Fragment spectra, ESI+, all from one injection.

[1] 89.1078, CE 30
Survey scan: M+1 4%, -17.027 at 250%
m/z 72.0815 = 1.000 = C4H10N+ (NH3 lost) / 73.0848 = 0.052 / 70.0659 = 0.034.
Call: Likely formula C4H12N2 ([M+H]+, ion C4H13N2+). Confidence 0.81. Eluted at 7.7 min.
Structure candidates for C4H12N2 [M+H]+, most likely first: 11% Putrescine, NCCCCN | 5% 1,1-Dimethylethylenediamine, CN(C)CCN | 3% N-Ethylethylenediamine, CCNCCN | 81% other

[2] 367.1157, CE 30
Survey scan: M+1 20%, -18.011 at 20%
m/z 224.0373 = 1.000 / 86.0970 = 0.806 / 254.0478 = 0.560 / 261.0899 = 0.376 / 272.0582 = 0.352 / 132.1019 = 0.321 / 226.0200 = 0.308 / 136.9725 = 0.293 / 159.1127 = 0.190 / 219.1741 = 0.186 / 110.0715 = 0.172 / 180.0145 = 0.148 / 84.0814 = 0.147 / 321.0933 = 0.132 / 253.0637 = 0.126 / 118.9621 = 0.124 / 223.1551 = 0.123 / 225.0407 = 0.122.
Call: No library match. No formula scored well. By mass alone: 86.0970 C5H12N+, 84.0814 C5H10N+. Eluted at 7.7 min.

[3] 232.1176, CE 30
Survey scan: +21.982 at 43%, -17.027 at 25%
m/z 70.0659 = 1.000 = C4H8N+ / 112.0872 = 0.601 / 156.0654 = 0.539 = C7H10NO3+ (C3H8O2 lost) / 128.0706 = 0.516 = C6H10NO2+ / 174.0760 = 0.467 = C7H12NO4+ (C3H6O lost) / 100.1035 = 0.221 / 188.0738 = 0.220 / 72.0815 = 0.216 = C4H10N+ / 133.0972 = 0.153 / 88.0221 = 0.144 / 230.1132 = 0.134 / 101.0601 = 0.133 = C5H9O2+ / 84.0813 = 0.128 = C5H10N+ / 116.0708 = 0.122 = C5H10NO2+ / 115.0868 = 0.097 / 185.0919 = 0.093 / 130.0863 = 0.080 = C6H12NO2+ / 232.1170 = 0.078 = C10H18NO5+ precursor.
Call: Best ion formula, uncertain: C10H18NO5+. Confidence 0.84. Eluted at 7.7 min.

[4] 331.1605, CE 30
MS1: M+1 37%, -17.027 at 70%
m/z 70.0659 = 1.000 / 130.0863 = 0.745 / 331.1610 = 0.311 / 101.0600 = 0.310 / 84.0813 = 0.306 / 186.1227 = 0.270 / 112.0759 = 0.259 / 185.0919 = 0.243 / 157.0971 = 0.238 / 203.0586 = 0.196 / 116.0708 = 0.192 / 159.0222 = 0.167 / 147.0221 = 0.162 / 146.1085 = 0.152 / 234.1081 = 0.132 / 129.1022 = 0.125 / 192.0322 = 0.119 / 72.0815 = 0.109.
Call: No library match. No formula scored well. By mass alone: 116.0708 C5H10NO2+, 84.0813 C5H10N+, 72.0815 C4H10N+, 70.0659 C4H8N+. Eluted at 7.7 min.

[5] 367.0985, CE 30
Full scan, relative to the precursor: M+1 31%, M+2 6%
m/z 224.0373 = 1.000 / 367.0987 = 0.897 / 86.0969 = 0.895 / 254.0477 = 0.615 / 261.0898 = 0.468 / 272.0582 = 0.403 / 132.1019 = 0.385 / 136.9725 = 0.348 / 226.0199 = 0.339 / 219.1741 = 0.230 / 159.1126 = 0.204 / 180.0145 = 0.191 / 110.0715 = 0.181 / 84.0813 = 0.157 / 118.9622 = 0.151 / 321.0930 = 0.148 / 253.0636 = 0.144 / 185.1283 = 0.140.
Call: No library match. Ranked ion formulas (unconfirmed): C13H23N2O6S2+, score 0.44. Precursor loses CH2O2 to 321.0930. By mass alone: 86.0969 C5H12N+, 84.0813 C5H10N+. Eluted at 7.7 min.

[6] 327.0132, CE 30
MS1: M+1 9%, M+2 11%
m/z 132.0113 = 1.000 = C4H6NO2S+ / 168.0146 = 0.175 = C4H10NO2S2+ / 150.9881 = 0.129 = C4H7O2S2+ / 279.0099 = 0.128 = C8H11N2O5S2+ (CH4S lost) / 148.0061 = 0.124 = C4H6NO3S+ / 86.0064 = 0.082 = C3H4NS+ / 233.0045 = 0.051 = C7H9N2O3S2+ (C2H6O2S lost) / 133.0147 = 0.048 / 122.0094 = 0.039 / 78.9677 = 0.032.
Call: Likely formula C9H14N2O5S3 ([M+H]+, ion C9H15N2O5S3+). Confidence 0.84. Eluted at 7.8 min.

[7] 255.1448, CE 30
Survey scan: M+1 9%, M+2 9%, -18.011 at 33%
m/z 124.0394 = 1.000 = C6H6NO2+ / 255.1448 = 0.753 = C11H19N4O3+ precursor / 196.0714 = 0.265 = C8H10N3O3+ (C3H9N lost) / 156.0766 = 0.219 = C6H10N3O2+ (C5H9NO lost) / 208.0966 = 0.219 / 210.0870 = 0.210 = C9H12N3O3+ (C2H7N lost) / 110.0715 = 0.190 = C5H8N3+ / 126.0914 = 0.185 = C7H12NO+ / 210.1124 = 0.125 / 70.0659 = 0.123 = C4H8N+ / 158.0923 = 0.114 = C6H12N3O2+ (C5H7NO lost) / 112.0871 = 0.108 = C5H10N3+ / 238.1183 = 0.108 = C11H16N3O3+ (NH3 lost) / 239.1385 = 0.102 / 148.0755 = 0.096 = C9H10NO+ / 72.0815 = 0.089 = C4H10N+ / 194.0811 = 0.086 = C10H12NO3+ (CH7N3 lost) / 165.0544 = 0.082 = C9H9O3+ (C2H10N4 lost).
Call: Best ion formula, uncertain: C11H19N4O3+. Confidence 0.65. Eluted at 7.8 min.

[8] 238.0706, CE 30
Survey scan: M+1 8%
m/z 142.0498 = 1.000 = C6H8NO3+ (C5H4O2 lost) / 193.1334 = 0.519 / 114.0552 = 0.420 = C5H8NO2+ / 164.0704 = 0.194 = C9H10NO2+ (C2H2O3 lost) / 176.0826 = 0.162 / 129.0740 = 0.156 / 158.0722 = 0.151 / 130.0499 = 0.132 = C5H8NO3+ / 84.0450 = 0.123 = C4H6NO+ / 191.0813 = 0.113 / 192.0652 = 0.107 = C10H10NO3+ (CH2O2 lost) / 221.1282 = 0.105 / 238.0711 = 0.097 = C11H12NO5+ precursor / 191.0475 = 0.072 / 223.1075 = 0.071 / 143.0530 = 0.070 / 145.0599 = 0.069 / 134.0270 = 0.068.
Call: Tentatively O=C(CN1C(=O)CCC1C(=O)O)c1ccco1 or a related isomer (C11H11NO5, [M+H]+). Confidence 0.51. Eluted at 7.8 min.
Structure candidates for C11H11NO5 [M+H]+, most likely first: 36% O=C(CN1C(=O)CCC1C(=O)O)c1ccco1 | 64% other

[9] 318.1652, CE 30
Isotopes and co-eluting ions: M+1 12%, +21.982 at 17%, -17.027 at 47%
m/z 86.0970 = 1.000 = C5H12N+ / 158.0923 = 0.873 = C6H12N3O2+ / 84.0813 = 0.671 = C5H10N+ / 129.1022 = 0.518 = C6H13N2O+ / 143.1178 = 0.407 = C7H15N2O+ / 133.9729 = 0.381 = C2NO6+ / 205.0817 = 0.380 = C7H13N2O5+ / 72.0815 = 0.370 = C4H10N+ / 116.0708 = 0.343 = C5H10NO2+ / 202.0166 = 0.317 / 132.1018 = 0.317 = C6H14NO2+ / 70.0659 = 0.259 = C4H8N+ / 184.0715 = 0.258 = C7H10N3O3+ / 189.1231 = 0.228 = C8H17N2O3+ / 118.0864 = 0.211 = C5H12NO2+ / 110.0715 = 0.192 = C5H8N3+ / 146.0269 = 0.180 / 130.0863 = 0.171 = C6H12NO2+.
Call: Best ion formula, uncertain: C13H24N3O6+. Confidence 0.58. Eluted at 7.8 min.

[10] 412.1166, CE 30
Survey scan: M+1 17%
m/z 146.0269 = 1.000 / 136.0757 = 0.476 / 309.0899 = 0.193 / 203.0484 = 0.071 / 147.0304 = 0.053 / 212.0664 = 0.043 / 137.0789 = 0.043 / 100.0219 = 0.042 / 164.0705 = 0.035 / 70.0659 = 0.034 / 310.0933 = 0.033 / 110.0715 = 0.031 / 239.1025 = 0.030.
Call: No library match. Ranked ion formulas (unconfirmed): C17H22N3O7S+, score 0.49. Eluted at 7.8 min.

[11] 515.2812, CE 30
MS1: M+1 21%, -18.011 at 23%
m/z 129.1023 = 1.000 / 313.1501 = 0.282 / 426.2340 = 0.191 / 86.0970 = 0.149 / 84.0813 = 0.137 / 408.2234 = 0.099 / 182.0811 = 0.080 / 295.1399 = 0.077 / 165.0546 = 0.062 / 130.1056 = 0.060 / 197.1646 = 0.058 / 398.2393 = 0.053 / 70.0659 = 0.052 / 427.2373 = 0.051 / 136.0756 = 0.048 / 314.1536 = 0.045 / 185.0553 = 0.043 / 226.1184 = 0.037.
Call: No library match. No formula scored well. By mass alone: 86.0970 C5H12N+, 84.0813 C5H10N+, 70.0659 C4H8N+. Eluted at 7.8 min.

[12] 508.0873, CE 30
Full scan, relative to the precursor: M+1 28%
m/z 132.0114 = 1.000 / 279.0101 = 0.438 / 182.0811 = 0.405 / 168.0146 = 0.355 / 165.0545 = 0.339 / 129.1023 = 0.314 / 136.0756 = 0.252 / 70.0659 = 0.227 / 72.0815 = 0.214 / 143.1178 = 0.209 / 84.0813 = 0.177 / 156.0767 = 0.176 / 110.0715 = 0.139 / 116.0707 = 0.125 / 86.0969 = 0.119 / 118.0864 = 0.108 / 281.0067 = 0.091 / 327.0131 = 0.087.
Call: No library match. No formula scored well. By mass alone: 156.0767 C6H10N3O2+, 118.0864 C5H12NO2+, 116.0707 C5H10NO2+, 86.0969 C5H12N+, 84.0813 C5H10N+, 72.0815 C4H10N+, 70.0659 C4H8N+. Eluted at 7.8 min.

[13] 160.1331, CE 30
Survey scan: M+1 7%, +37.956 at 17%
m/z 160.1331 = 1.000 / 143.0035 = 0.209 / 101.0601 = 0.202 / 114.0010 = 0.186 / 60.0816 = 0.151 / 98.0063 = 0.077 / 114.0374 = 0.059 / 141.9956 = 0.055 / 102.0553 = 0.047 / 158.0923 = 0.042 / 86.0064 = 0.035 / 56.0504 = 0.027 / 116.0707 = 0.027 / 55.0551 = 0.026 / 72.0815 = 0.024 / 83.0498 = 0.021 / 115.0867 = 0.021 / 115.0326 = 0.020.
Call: The ion is C8H18NO2+. Eluted at 7.8 min.

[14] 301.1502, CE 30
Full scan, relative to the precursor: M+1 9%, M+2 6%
m/z 70.0659 = 1.000 = C4H8N+ / 141.1021 = 0.453 = C7H13N2O+ / 169.0970 = 0.371 = C8H13N2O2+ / 151.9834 = 0.367 / 162.0218 = 0.253 / 164.0285 = 0.176 / 152.0705 = 0.173 = C8H10NO2+ / 129.1022 = 0.166 = C6H13N2O+ / 212.0948 = 0.163 / 204.0976 = 0.160 = C7H14N3O4+ (C5H7NO lost) / 105.9782 = 0.160 = CNO5+ / 84.0813 = 0.155 = C5H10N+ / 184.0062 = 0.154 / 74.0243 = 0.117 = C2H4NO2+ / 133.0607 = 0.107 = C4H9N2O3+ / 301.1506 = 0.106 = C12H21N4O5+ precursor / 256.1283 = 0.105 = C11H18N3O4+ (CH3NO lost) / 72.0815 = 0.102 = C4H10N+.
Call: Tentatively Pro-Ala-Asn, CC(NC(=O)C1CCCN1)C(=O)NC(CC(N)=O)C(=O)O or a related isomer (C12H20N4O5, [M+H]+). Likely class: Peptidomimetics. Confidence 0.52. Eluted at 7.8 min.
Structure candidates for C12H20N4O5 [M+H]+, most likely first: 49% Pro-Ala-Asn, CC(NC(=O)C1CCCN1)C(=O)NC(CC(N)=O)C(=O)O | 51% other

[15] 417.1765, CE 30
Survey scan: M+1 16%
m/z 70.0659 = 1.000 = C4H8N+ / 125.0710 = 0.422 = C6H9N2O+ / 303.0971 = 0.310 = C15H15N2O5+ / 256.1439 = 0.298 = C15H18N3O+ / 159.0916 = 0.206 = C10H11N2+ / 129.1023 = 0.188 = C6H13N2O+ / 203.1024 = 0.164 = C8H15N2O4+ / 116.0708 = 0.150 = C5H10NO2+ / 72.0815 = 0.110 = C4H10N+ / 86.0970 = 0.089 = C5H12N+ / 84.0813 = 0.088 = C5H10N+ / 320.1239 = 0.088 = C15H18N3O5+ (C5H7NO lost) / 284.1389 = 0.084 = C16H18N3O2+ / 304.1006 = 0.070 / 118.0865 = 0.057 = C5H12NO2+ / 187.1074 = 0.056 = C8H15N2O3+ / 257.1477 = 0.054 / 104.0709 = 0.049 = C4H10NO2+.
Call: Tentatively O=C(O)CC(NC(=O)C(Cc1c[nH]c2ccccc12)NC(=O)C1CCCN1)C(=O)O or a related isomer (C20H24N4O6, [M+H]+). Confidence 0.66. Eluted at 7.8 min.
Structure candidates for C20H24N4O6 [M+H]+, most likely first: 66% O=C(O)CC(NC(=O)C(Cc1c[nH]c2ccccc12)NC(=O)C1CCCN1)C(=O)O | 34% other

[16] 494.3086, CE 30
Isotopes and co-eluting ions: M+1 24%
m/z 235.1187 = 1.000 = C11H15N4O2+ / 357.2491 = 0.797 = C17H33N4O4+ / 110.0716 = 0.728 = C5H8N3+ / 183.1491 = 0.692 = C10H19N2O+ / 102.0455 = 0.675 / 147.1127 = 0.644 = C6H15N2O2+ / 70.0659 = 0.565 = C4H8N+ / 177.0434 = 0.560 = C9H7NO3+• / 182.0811 = 0.554 = C9H12NO3+ / 330.1920 = 0.519 = C17H24N5O2+ / 165.0546 = 0.458 = C9H9O3+ / 136.0756 = 0.448 = C8H10NO+ / 129.1023 = 0.425 = C6H13N2O+ / 211.1439 = 0.392 = C11H19N2O2+ / 120.0559 = 0.374 = C6H6N3+ / 184.0991 = 0.342 = C12H12N2+• / 84.0813 = 0.231 = C5H10N+ / 156.0768 = 0.224 = C6H10N3O2+.
Call: Best ion formula, uncertain: C23H40N7O5+. Confidence 0.58. Eluted at 7.8 min.

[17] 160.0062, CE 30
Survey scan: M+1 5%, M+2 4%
m/z 160.0062 = 1.000 = C5H6NO3S+ precursor / 143.0035 = 0.841 = C5H5NO2S+• / 114.0010 = 0.832 = C4H4NOS+ (CH2O2 lost) / 98.0063 = 0.352 = C4H4NS+ (CH2O3 lost) / 101.0601 = 0.346 / 60.0816 = 0.236 / 114.0374 = 0.232 / 141.9957 = 0.226 = C5H4NO2S+ (H2O lost) / 102.0553 = 0.149 / 158.0923 = 0.120 / 86.0064 = 0.115 = C3H4NS+ (C2H2O3 lost) / 84.0450 = 0.108 = C4H6NO+ (CO2S lost) / 56.0504 = 0.095 = C3H6N+ / 115.0327 = 0.081 / 115.0868 = 0.079 / 72.0815 = 0.076 / 144.0655 = 0.072 / 58.0660 = 0.058.
Call: Likely formula C5H5NO3S ([M+H]+, ion C5H6NO3S+). Confidence 0.80. Eluted at 7.9 min.
Structure candidates for C5H5NO3S [M+H]+, most likely first: 18% O=C(O)C1=NC=CS(O)=C1 (in silico) | 82% other

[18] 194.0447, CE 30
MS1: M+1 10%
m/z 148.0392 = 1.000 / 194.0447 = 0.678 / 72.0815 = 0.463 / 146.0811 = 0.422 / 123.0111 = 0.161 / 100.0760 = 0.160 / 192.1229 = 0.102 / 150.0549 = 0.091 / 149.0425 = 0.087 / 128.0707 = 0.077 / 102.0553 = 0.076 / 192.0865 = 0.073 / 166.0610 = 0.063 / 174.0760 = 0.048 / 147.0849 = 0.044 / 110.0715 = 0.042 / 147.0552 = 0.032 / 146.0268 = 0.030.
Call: [M+H]+ of C9H7NO4, probably Dopachrome, O=C1C=C2CC(C(=O)O)NC2=CC1=O. Eluted at 7.9 min.

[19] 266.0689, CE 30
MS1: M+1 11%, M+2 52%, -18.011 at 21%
m/z 148.0227 = 1.000 = C8H6NS+ / 146.0269 = 0.922 = C5H8NO2S+ / 147.0304 = 0.597 / 122.0271 = 0.272 = C3H8NO2S+ / 224.0584 = 0.230 = C7H14NO5S+ (C2H2O lost) / 248.0583 = 0.225 = C9H14NO5S+ (H2O lost) / 222.0582 = 0.223 / 164.0374 = 0.146 = C5H10NO3S+ / 100.0219 = 0.142 = C4H6NS+ / 188.0374 = 0.127 = C7H10NO3S+ (C2H6O3 lost) / 132.0114 = 0.108 = C4H6NO2S+ / 103.0393 = 0.107 = C4H7O3+ / 186.0759 = 0.107 = C8H12NO4+ (CH4O2S lost) / 266.0681 = 0.101 = C9H16NO6S+ precursor / 102.0177 = 0.096 / 70.0659 = 0.090 = C4H8N+ / 85.0289 = 0.083 = C4H5O2+ / 144.0808 = 0.079.
Call: Best ion formula, uncertain: C9H16NO6S+. Confidence 0.60. Eluted at 7.9 min.

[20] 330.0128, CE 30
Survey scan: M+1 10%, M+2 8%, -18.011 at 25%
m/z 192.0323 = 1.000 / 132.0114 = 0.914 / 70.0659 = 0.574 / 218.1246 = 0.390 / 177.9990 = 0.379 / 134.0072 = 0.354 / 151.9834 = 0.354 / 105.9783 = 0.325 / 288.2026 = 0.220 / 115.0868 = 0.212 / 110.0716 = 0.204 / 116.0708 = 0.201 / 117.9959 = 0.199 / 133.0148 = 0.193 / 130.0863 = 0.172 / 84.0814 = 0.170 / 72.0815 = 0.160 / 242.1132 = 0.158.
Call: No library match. Ranked ion formulas (unconfirmed): C11H13N3O3PS2+, score 0.11. By mass alone: 116.0708 C5H10NO2+, 115.0868 C5H11N2O+, 84.0814 C5H10N+, 72.0815 C4H10N+, 70.0659 C4H8N+. Eluted at 7.9 min.

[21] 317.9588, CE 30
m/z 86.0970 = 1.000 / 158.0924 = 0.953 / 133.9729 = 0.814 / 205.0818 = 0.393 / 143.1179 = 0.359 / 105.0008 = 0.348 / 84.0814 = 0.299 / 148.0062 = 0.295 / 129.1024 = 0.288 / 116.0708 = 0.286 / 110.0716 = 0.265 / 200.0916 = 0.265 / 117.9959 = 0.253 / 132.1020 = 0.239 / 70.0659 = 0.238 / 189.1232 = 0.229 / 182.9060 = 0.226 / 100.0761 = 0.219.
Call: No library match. No formula scored well. By mass alone: 116.0708 C5H10NO2+, 100.0761 C5H10NO+, 86.0970 C5H12N+, 84.0814 C5H10N+, 70.0659 C4H8N+. The spectrum may be mixed. Eluted at 7.9 min.

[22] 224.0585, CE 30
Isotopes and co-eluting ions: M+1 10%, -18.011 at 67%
m/z 165.0546 = 1.000 / 136.0757 = 0.864 / 122.0272 = 0.749 = C3H8NO2S+ / 146.0270 = 0.448 = C5H8NO2S+ (C2H6O3 lost) / 103.0393 = 0.342 = C4H7O3+ / 124.9549 = 0.321 = CHO5S+ (C6H13N lost) / 182.0811 = 0.292 / 207.0764 = 0.215 / 100.0219 = 0.198 = C4H6NS+ / 124.0758 = 0.184 = C7H10NO+ (H4O4S lost) / 105.0008 = 0.170 = C3H5O2S+ / 118.9622 = 0.163 / 166.0607 = 0.150 / 86.0970 = 0.149 = C5H12N+ / 224.0587 = 0.147 = C7H14NO5S+ precursor / 84.0814 = 0.142 = C5H10N+ / 72.0815 = 0.138 = C4H10N+ / 123.0442 = 0.129 = C7H7O2+.
Call: The ion is C7H14NO5S+. Another ion of the same compound would help confirm this. Confidence 0.94. Eluted at 7.9 min.

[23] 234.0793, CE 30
m/z 188.0739 = 1.000 = C8H14NO2S+ (CH2O2 lost) / 72.0815 = 0.407 = C4H10N+ / 70.0659 = 0.395 = C4H8N+ / 84.0814 = 0.373 = C5H10N+ / 130.0863 = 0.297 = C6H12NO2+ / 188.0375 = 0.297 = C7H10NO3S+ (C2H6O lost) / 128.0707 = 0.263 = C6H10NO2+ / 110.0715 = 0.236 / 190.1072 = 0.229 = C8H16NO4+ (CS lost) / 170.0634 = 0.218 = C8H12NOS+ (CH2O2 + H2O lost) / 88.0221 = 0.208 = C3H6NS+ / 142.0499 = 0.199 = C6H8NO3+ (C3H8OS lost) / 234.0786 = 0.199 = C9H16NO4S+ precursor / 60.0453 = 0.190 = C2H6NO+ / 147.0763 = 0.179 / 174.0760 = 0.177 = C7H12NO4+ (C2H4S lost) / 156.0654 = 0.176 = C7H10NO3+ (C2H6OS lost) / 101.0601 = 0.163 = C5H9O2+.
Call: Likely formula C9H15NO4S ([M+H]+, ion C9H16NO4S+). Likely class: Carboxylic acids and derivatives. Confidence 0.90. The spectrum may be mixed. Eluted at 7.9 min.

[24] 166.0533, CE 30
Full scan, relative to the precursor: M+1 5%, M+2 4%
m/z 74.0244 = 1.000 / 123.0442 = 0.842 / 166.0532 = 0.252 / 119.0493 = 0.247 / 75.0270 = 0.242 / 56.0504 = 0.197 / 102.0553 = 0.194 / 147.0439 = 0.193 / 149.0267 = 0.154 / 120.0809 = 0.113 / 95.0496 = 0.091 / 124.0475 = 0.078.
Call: [M+H]+ of C5H11NO3S, probably Methionine sulfoxide, C[S+]([O-])CCC(N)C(=O)O. Eluted at 7.9 min.

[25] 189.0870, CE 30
m/z 100.0761 = 1.000 = C5H10NO+ (C2H3NO3 lost) / 160.0426 = 0.935 / 189.0868 = 0.899 = C7H13N2O4+ precursor / 112.0759 = 0.886 = C6H10NO+ (CH3NO3 lost) / 101.0601 = 0.634 = C5H9O2+ (C2H4N2O2 lost) / 126.0914 = 0.552 / 116.0708 = 0.430 = C5H10NO2+ (C2H3NO2 lost) / 144.1020 = 0.359 / 172.0966 = 0.273 / 129.1023 = 0.219 / 130.0863 = 0.215 = C6H12NO2+ (CHNO2 lost) / 70.0659 = 0.201 = C4H8N+ / 89.0351 = 0.187 = C2H5N2O2+ / 130.0499 = 0.135 = C5H8NO3+ (C2H5NO lost) / 90.0555 = 0.119 = C3H8NO2+ (C4H5NO2 lost) / 72.0815 = 0.116 = C4H10N+ / 114.0374 = 0.108 / 82.0657 = 0.100 = C5H8N+.
Call: Likely formula C7H12N2O4 ([M+H]+, ion C7H13N2O4+). Confidence 0.88. The spectrum may be mixed. Eluted at 7.9 min.

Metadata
Organism: Mus musculus gut microbiota
MS platform: Thermo Q Exactive Orbitrap
Run details: dose: 4 g/L; treatment: 13C-cellulose; material: culture medium of fecal microbiota; method: HILIC positive mode; time: 24 h; chromatography: HILIC; SeQuant ZIC-HILIC (150 x 2.1mm, 5um)
Project: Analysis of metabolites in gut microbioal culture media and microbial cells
